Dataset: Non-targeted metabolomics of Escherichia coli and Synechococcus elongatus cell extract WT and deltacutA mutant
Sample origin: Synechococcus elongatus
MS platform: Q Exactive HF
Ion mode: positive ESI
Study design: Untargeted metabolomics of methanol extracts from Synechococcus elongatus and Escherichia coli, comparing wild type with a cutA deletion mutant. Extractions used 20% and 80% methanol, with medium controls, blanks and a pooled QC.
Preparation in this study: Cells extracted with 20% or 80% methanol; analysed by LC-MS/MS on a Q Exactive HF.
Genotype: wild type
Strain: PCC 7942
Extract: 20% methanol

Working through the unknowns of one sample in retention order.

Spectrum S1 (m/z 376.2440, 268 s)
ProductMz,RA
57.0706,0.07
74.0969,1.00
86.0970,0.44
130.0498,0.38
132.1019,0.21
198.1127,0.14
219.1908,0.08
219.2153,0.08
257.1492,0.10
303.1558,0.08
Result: Low-mass fragments fit 132.1019 C6H14NO2+, 130.0498 C5H8NO3+, 86.0970 C5H12N+, 74.0969 C4H12N+. Formula: undetermined. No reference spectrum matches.

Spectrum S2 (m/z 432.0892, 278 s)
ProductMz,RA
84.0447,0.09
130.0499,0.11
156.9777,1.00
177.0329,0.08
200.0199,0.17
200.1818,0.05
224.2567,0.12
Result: Candidate ion formulas, none certain: C16H22N3O7S2+ (80% of fragment height). Top candidate: [M+H]+ of C16H21N3O7S2. Assuming C16H22N3O7S2+: fragment formulas: 130.0499 C5H8NO3+, 84.0447 C4H6NO+. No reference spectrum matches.

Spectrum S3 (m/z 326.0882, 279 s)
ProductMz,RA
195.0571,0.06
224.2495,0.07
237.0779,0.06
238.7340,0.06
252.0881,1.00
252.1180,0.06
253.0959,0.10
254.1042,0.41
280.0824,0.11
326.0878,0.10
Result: Losses from the precursor: CH2O2 to 280.0824, C2H2O3 to 252.0881. Candidate ion formulas, none certain: C15H20NO3S2+ (63% of fragment height). Top candidate: [M+H]+ of C15H19NO3S2. Assuming C15H20NO3S2+: main product ions: 280.0824 C14H18NOS2+, 254.1042 C13H20NS2+, 252.0881 C13H18NS2+, 237.0779 C13H17S2+. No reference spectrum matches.

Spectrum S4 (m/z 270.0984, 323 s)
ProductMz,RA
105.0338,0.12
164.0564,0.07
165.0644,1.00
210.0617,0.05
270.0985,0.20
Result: Formula: undetermined. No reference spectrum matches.

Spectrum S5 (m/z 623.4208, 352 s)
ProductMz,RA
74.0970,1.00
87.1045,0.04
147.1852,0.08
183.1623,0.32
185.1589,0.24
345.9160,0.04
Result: Low-mass fragments fit 74.0970 C4H12N+. Candidate ion formulas, none certain: C41H55N2O3+ (57% of fragment height). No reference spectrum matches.

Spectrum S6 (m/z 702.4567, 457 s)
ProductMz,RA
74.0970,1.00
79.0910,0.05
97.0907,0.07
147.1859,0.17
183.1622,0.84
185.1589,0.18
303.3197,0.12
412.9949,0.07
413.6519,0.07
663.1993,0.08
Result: Low-mass fragments fit 74.0970 C4H12N+. Candidate ion formulas, none certain: C40H64NO9+ (42% of fragment height). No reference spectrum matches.

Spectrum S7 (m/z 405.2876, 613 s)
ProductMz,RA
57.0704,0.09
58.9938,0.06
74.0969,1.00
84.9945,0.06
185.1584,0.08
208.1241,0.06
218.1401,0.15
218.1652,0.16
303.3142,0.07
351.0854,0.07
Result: Low-mass fragments fit 74.0969 C4H12N+, 57.0704 C4H9+. Formula: undetermined. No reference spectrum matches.

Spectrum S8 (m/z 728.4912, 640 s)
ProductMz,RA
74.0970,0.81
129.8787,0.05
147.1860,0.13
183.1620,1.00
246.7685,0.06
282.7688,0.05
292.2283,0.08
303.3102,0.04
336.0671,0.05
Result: Low-mass fragments fit 74.0970 C4H12N+. Candidate ion formulas, none certain: C37H71NNaO11+ (66% of fragment height). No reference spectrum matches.

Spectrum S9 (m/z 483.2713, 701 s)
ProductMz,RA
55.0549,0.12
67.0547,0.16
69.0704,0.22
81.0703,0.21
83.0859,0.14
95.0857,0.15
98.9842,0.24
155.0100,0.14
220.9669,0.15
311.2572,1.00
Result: The ion is C22H44O9P+. Class: Glycerophospholipids. Confidence 0.99.
Peak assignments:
- 55.0549: C4H7+
- 67.0547: C5H7+
- 69.0704: C5H9+
- 81.0703: C6H9+
- 83.0859: C6H11+
- 95.0857: C7H11+
- 98.9842: H4O4P+
- 155.0100: C3H8O5P+

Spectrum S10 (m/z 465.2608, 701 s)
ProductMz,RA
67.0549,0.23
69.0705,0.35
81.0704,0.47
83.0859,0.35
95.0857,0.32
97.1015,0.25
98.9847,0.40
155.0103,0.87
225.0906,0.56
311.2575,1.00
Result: Best ion formula, uncertain: C22H42O8P+. Confidence 0.61.
Peak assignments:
- 67.0549: C5H7+
- 69.0705: C5H9+
- 81.0704: C6H9+
- 83.0859: C6H11+
- 95.0857: C7H11+
- 97.1015: C7H13+
- 98.9847: H4O4P+
- 155.0103: C3H8O5P+
- 225.0906: C15H13O2+

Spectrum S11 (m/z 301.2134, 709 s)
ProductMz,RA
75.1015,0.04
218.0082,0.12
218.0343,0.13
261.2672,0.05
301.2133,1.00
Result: The ion is C18H30NaO2+. Another ion of the same compound would help confirm this.

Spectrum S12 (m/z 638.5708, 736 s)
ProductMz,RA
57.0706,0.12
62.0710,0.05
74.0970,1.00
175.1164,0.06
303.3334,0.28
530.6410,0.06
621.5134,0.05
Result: Low-mass fragments fit 74.0970 C4H12N+. Candidate ion formulas, none certain: C39H76NO5+ (35% of fragment height). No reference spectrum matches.

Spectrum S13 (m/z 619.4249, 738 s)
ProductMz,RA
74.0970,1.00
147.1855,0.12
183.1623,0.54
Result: Low-mass fragments fit 74.0970 C4H12N+. Candidate ion formulas, none certain: C42H55N2O2+ (52% of fragment height). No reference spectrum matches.

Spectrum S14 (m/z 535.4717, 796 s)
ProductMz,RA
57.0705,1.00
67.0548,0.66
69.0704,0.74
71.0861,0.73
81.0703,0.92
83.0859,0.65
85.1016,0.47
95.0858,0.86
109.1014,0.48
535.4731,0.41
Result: Likely formula C34H64O5 ([M+H-H2O]+, ion C34H63O4+). Class: Glycerolipids. Confidence 0.81.
Peak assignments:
- 57.0705: C4H9+
- 67.0548: C5H7+
- 69.0704: C5H9+
- 71.0861: C5H11+
- 81.0703: C6H9+
- 83.0859: C6H11+
- 85.1016: C6H13+
- 95.0858: C7H11+
- 109.1014: C8H13+
- 535.4731: C34H63O4+ precursor

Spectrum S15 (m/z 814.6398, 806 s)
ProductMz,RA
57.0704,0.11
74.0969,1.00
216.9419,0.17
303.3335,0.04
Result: Low-mass fragments fit 74.0969 C4H12N+, 57.0704 C4H9+. Formula: undetermined. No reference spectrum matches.

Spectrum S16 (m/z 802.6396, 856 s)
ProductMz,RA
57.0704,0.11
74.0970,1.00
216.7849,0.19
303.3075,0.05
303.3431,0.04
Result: Low-mass fragments fit 74.0970 C4H12N+, 57.0704 C4H9+. Formula: undetermined. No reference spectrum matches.

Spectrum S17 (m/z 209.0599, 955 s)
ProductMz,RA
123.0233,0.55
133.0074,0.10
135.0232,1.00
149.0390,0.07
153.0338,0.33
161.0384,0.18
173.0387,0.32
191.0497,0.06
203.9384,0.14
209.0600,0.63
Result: Losses from the precursor: 2 H2O to 173.0387. Candidate ion formulas, none certain: C14H9O2+ (59% of fragment height). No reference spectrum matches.

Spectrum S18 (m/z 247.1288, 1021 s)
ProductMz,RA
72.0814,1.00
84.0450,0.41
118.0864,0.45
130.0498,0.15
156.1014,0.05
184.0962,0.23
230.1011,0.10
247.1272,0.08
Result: Likely gamma-glutamylvaline, CC(C)C(NC(=O)CCC(N)C(=O)O)C(=O)O (C10H18N2O5, [M+H]+). Class: Carboxylic acids and derivatives. Confidence 0.71.
Structure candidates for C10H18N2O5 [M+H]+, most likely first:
- gamma-glutamylvaline, CC(C)C(NC(=O)CCC(N)C(=O)O)C(=O)O: 0.71
- 2-amino-5-[[(1S)-1-carboxybutyl]amino]-5-oxopentanoic acid, CCCC(NC(=O)CCC(N)C(=O)O)C(=O)O: 0.04
- not listed: 0.25
Peak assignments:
- 72.0814: C4H10N+ valine immonium
- 84.0450: C4H6NO+
- 118.0864: C5H12NO2+ (*NC(C(=O)O)C(C)C)
- 130.0498: C5H8NO3+ (*C(=O)CCC(N)C(=O)O)
- 156.1014: C8H14NO2+ (C2H5NO3 lost)
- 184.0962: C9H14NO3+ (CH5NO2 lost)
- 247.1272: C10H19N2O5+ precursor

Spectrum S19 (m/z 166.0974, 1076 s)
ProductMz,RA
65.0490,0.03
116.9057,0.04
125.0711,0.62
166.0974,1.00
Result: Best ion formula, uncertain: C8H12N3O+. Confidence 0.90.
Peak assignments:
- 125.0711: C6H9N2O+ (C2H3N lost)
- 166.0974: C8H12N3O+ precursor
